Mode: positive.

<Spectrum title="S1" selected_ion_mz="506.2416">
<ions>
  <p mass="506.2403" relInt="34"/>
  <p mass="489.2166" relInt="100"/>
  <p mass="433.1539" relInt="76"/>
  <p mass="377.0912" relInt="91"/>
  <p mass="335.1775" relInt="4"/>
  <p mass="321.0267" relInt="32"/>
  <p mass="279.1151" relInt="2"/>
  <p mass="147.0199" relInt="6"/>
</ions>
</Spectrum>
C23H42NO7P2+; most likely C23H38O7P2 as [M+NH4]+. No structure assigned. (p = 0.81). It comes off at 2.1 min.
Peak assignments: 147.0199 C5H8O3P+; 321.0267 C11H15O7P2+; 335.1775 C19H28O3P+; 377.0912 C15H23O7P2+; 433.1539 C19H31O7P2+ loss of C4H11N; 489.2166 C23H39O7P2+ loss of NH3; 506.2403 C23H42NO7P2+ precursor
Structure candidates for C23H38O7P2 [M+NH4]+, most likely first: CC(C)(C)c1cc(C(C)(C)C)c(OP2OCC3(CO2)COP(=O)(O)OC3)c(C(C)(C)C)c1 (in silico): 0.18; none of these: 0.82

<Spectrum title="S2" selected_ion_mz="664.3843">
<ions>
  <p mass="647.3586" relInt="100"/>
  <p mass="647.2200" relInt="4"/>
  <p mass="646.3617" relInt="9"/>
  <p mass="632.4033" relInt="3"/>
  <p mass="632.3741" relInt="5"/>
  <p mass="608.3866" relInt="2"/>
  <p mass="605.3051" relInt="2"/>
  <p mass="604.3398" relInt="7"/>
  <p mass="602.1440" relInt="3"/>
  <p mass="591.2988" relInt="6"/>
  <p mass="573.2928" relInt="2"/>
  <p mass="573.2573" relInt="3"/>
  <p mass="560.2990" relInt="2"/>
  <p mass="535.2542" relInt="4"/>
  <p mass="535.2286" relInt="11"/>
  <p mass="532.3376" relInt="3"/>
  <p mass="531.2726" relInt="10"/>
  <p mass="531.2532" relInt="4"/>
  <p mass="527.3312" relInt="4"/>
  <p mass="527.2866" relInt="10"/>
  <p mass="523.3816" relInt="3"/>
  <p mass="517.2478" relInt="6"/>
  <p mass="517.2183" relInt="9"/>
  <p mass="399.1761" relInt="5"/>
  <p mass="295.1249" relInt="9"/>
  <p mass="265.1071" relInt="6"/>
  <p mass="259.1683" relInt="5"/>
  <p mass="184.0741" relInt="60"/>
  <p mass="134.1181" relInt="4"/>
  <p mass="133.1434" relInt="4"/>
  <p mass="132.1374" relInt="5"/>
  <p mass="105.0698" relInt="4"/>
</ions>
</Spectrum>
Mass differences fit NH3 to 647.3586. Small ions: 132.1374 C7H18NO+. It comes off at 2.1 min.

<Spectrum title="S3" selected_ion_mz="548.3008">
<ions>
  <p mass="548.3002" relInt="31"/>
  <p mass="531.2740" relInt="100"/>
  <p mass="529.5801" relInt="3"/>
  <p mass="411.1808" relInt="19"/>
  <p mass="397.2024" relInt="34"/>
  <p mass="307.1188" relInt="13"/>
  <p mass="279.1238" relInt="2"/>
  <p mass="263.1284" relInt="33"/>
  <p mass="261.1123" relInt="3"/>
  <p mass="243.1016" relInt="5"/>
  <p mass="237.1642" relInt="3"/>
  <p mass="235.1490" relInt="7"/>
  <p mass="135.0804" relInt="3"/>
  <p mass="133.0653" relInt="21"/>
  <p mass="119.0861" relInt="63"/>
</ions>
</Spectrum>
Best ion formula, uncertain: C33H42NO6+. (p = 0.90). It comes off at 2.2 min.
Peak assignments: 119.0861 C9H11+; 133.0653 C9H9O+; 235.1490 C18H19+; 243.1016 C15H15O3+; 263.1284 C15H19O4+; 307.1188 C16H19O6+; 411.1808 C24H27O6+; 531.2740 C33H39O6+ loss of NH3; 548.3002 C33H42NO6+ precursor

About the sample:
Species: Mus musculus
Method: positive mode
Genotype: wild type
Material: tibialis anterior skeletal muscle
Study: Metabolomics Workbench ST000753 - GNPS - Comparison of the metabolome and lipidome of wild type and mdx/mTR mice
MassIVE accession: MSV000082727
